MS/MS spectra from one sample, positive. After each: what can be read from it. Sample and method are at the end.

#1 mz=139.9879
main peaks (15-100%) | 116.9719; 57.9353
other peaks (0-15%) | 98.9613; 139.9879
Reads as inorganic or metal-containing ion. Confidence 0.80. RT = 751 s

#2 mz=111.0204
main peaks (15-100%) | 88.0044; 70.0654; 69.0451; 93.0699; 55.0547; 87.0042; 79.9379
Unknown. RT = 753 s

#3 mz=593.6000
main peaks (15-100%) | 310.3095 [C20H40NO+]; 309.3265 [C20H41N2+]; 327.3357 [C20H43N2O+]
other peaks (0-15%) | 311.3130; 445.8040; 182.2351; 428.9701; 118.0991; 112.8668; 124.9892
[M+H]+ of C38H76N2O2; a weak lead is CCCCCCCCCCCCCCCCCC(=O)NCCNC(=O)CCCCCCCCCCCCCCCCC or something close to it. Class: Fatty Acyls. Confidence 0.52. RT = 767 s.
Chance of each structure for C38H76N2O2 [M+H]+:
CCCCCCCCCCCCCCCCCC(=O)NCCNC(=O)CCCCCCCCCCCCCCCCC: 0.44
none of these: 0.56

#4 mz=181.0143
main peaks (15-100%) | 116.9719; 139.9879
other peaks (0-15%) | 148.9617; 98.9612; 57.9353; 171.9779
Reads as inorganic or metal-containing ion. Confidence 0.80. RT = 773 s

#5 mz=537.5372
main peaks (15-100%) | 282.2781 [C18H36NO+]; 281.2946 [C18H37N2+]
other peaks (0-15%) | 299.3067 [C18H39N2O+]; 283.2824; 358.3090; 465.2769; 275.9109; 256.8729; 160.0305; 104.0557
[M+H]+ of C34H68N2O2; a weak lead is N-[2-(hexadecanoylamino)ethyl]hexadecanamide, CCCCCCCCCCCCCCCC(=O)NCCNC(=O)CCCCCCCCCCCCCCC or something close to it. Class: Fatty Acyls. Confidence 0.50. RT = 773 s.
Chance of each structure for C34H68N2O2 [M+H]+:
N-[2-(hexadecanoylamino)ethyl]hexadecanamide, CCCCCCCCCCCCCCCC(=O)NCCNC(=O)CCCCCCCCCCCCCCC: 0.39
none of these: 0.61

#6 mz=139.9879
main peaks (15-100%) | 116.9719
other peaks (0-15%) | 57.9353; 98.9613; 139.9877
Reads as inorganic or metal-containing ion. Confidence 0.80. RT = 781 s

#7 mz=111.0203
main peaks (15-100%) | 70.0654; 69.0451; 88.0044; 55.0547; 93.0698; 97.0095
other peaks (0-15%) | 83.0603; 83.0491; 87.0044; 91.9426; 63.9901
No confident match or formula. RT = 790 s

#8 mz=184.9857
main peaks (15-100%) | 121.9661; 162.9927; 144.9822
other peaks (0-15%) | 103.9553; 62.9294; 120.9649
Reads as inorganic or metal-containing ion. Confidence 0.80. RT = 793 s

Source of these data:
Acquired on: Q Exactive
This injection: run type: blank; method: C18 reverse phase, positive ESI, Q Exactive
Project: ABX 3D Mouse Plates 17-21
